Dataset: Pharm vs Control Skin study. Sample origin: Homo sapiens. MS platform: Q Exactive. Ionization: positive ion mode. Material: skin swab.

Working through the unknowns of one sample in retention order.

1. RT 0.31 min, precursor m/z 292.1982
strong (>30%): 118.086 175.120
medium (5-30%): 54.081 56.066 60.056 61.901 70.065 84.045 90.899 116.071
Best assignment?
Fragments with one fitting formula: 118.086 C5H12NO2+, 116.071 C5H10NO2+, 84.045 C4H6NO+, 70.065 C4H8N+.

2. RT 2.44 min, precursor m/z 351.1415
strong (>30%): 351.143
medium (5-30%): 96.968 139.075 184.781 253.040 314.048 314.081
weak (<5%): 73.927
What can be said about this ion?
Ion formula C16H24NaO7+; adduct and structure open. Another ion of the same compound would help confirm this.

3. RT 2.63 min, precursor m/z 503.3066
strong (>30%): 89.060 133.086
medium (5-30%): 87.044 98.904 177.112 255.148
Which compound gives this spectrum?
Likely undecaethylene glycol, OCCOCCOCCOCCOCCOCCOCCOCCOCCOCCOCCO (C22H46O12, [M+H]+). Likely class: Organooxygen compounds.
Ranked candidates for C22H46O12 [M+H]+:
- 0.86 undecaethylene glycol, OCCOCCOCCOCCOCCOCCOCCOCCOCCOCCOCCO
- 0.14 other
Peak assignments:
- 87.044: C4H7O2+
- 89.060: C4H9O2+ from *CCOCCO
- 133.086: C6H13O3+ from *CCOCCOCCO
- 177.112: C8H17O4+ from *CCOCCOCCOCCO

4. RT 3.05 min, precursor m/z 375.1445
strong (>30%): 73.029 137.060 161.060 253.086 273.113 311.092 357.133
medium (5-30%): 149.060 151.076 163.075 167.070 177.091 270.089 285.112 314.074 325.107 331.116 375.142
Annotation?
Tentatively COc1cc(C2Oc3c(OC)cc(C(=O)CCO)cc3C2CO)ccc1O or a related isomer (C20H22O7, [M+H]+).
Ranked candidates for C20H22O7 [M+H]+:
- 0.36 COc1cc(C2Oc3c(OC)cc(C(=O)CCO)cc3C2CO)ccc1O
- 0.64 other
Peak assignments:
- 73.029: C3H5O2+
- 137.060: C8H9O2+
- 149.060: C9H9O2+
- 151.076: C9H11O2+
- 161.060: C10H9O2+
- 163.075: C10H11O2+
- 167.070: C9H11O3+
- 177.091: C11H13O2+
- 253.086: C16H13O3+
- 270.089: C16H14O4+•
- 273.113: C16H17O4+
- 285.112: C17H17O4+
- 311.092: C18H15O5+
- 325.107: C19H17O5+
- 357.133: C20H21O6+
- 375.142: precursor

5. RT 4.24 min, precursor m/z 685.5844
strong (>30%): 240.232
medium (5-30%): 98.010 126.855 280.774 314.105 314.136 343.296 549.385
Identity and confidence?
Tentatively Lauramidopropyl betaine, CCCCCCCCCCCC(=O)NCCC[N+](C)(C)CC(=O)[O-] or a related isomer (C19H38N2O3, [2M+H]+). Another ion of the same compound would help confirm this.
Peak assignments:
- 240.232: C15H30NO+
- 343.296: C19H39N2O3+

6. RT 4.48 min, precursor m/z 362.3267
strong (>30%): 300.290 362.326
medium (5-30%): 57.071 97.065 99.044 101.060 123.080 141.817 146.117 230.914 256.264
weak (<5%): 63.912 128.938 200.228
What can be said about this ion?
Tentative composition C20H44NO4+.
Peak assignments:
- 57.071: C4H9+
- 97.065: C6H9O+
- 99.044: C5H7O2+
- 101.060: C5H9O2+
- 123.080: C8H11O+
- 146.117: C7H16NO2+
- 256.264: C16H34NO+
- 300.290: C18H38NO2+
- 362.326: precursor
